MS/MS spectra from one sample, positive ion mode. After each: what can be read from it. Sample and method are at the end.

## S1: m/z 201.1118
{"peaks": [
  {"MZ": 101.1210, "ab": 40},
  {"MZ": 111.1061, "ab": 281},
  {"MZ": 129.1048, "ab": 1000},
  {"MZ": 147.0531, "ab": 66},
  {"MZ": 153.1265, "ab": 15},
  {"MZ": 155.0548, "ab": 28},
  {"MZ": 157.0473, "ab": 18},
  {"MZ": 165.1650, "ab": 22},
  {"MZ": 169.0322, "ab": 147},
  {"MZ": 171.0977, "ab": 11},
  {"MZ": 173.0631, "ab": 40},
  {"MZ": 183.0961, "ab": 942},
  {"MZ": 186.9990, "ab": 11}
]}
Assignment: Best ion formula, uncertain: C10H17O4+. A better scan would help confirm this. Much of the strong signal is not assigned to this ion. Retention time: 0.8 min.

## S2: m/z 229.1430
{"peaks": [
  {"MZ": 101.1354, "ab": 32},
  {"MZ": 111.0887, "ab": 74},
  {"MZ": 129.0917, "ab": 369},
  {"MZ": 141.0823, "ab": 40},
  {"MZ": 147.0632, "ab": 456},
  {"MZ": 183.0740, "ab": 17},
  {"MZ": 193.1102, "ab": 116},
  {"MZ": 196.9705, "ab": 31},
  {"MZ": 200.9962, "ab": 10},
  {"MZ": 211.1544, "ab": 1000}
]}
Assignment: Composition C12H21O4+; not identified further. A better scan would help confirm this. Much of the strong signal is not assigned to this ion. Retention time: 0.8 min.

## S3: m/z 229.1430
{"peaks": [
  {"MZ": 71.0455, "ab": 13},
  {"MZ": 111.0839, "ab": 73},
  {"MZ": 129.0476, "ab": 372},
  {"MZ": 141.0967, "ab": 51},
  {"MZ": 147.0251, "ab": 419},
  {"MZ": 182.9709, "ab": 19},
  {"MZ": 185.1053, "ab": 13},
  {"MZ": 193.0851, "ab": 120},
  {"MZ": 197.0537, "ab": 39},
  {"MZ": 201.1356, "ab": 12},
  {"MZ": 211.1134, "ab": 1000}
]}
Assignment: Best ion formula, uncertain: C12H21O4+. A better scan would help confirm this. Much of the strong signal is not assigned to this ion. Retention time: 0.8 min.

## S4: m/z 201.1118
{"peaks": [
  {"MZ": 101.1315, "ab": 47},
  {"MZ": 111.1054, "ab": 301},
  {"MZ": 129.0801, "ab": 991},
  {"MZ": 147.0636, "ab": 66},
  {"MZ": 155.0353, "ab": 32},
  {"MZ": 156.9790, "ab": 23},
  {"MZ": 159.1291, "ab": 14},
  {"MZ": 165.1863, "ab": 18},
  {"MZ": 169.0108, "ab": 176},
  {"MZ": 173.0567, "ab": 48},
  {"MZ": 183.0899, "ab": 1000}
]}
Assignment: Best ion formula, uncertain: C10H17O4+. A better scan would help confirm this. Much of the strong signal is not assigned to this ion. Retention time: 0.8 min.

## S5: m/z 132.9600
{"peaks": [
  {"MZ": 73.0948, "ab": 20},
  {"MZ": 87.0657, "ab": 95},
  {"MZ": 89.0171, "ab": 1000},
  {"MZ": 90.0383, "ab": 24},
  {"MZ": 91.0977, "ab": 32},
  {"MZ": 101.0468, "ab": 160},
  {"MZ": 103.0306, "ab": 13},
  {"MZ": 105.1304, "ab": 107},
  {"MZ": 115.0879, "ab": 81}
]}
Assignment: Likely inorganic or metal-containing ion. A better scan would help confirm this. Confidence 0.78. Retention time: 0.8 min.

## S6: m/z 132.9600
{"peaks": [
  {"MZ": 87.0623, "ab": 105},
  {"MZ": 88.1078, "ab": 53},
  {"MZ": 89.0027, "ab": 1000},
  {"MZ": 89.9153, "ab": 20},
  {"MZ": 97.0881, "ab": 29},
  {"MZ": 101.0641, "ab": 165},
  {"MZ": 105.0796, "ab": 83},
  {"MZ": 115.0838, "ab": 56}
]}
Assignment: Likely inorganic or metal-containing ion. A better scan would help confirm this. Confidence 0.78. Retention time: 0.8 min.

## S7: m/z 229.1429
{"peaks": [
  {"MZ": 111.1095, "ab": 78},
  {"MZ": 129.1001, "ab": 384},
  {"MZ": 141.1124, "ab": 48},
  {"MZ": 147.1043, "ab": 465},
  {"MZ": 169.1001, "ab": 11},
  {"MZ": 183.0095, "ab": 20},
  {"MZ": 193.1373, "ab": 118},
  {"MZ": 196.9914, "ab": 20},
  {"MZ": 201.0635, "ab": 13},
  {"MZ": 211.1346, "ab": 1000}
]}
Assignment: Best ion formula, uncertain: C12H21O4+. A better scan would help confirm this. Confidence 0.62. Retention time: 0.8 min.
Peak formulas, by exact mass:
  211.1346 C12H19O3+ loss of H2O

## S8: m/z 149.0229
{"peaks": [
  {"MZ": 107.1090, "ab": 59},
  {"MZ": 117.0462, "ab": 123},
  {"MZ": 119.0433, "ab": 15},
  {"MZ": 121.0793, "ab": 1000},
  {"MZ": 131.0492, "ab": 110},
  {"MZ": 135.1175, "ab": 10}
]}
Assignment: Best ion formula, uncertain: C8H5O3+. A better scan would help confirm this. Much of the strong signal is not assigned to this ion. Retention time: 0.8 min.

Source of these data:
Organism: Homo sapiens
Mass spectrometer: LTQ Orbitrap Velos (Thermo Scientific)
Material: maternal plasma
Title: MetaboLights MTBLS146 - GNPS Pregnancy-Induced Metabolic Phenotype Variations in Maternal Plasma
Keywords: Homo sapiens
MassIVE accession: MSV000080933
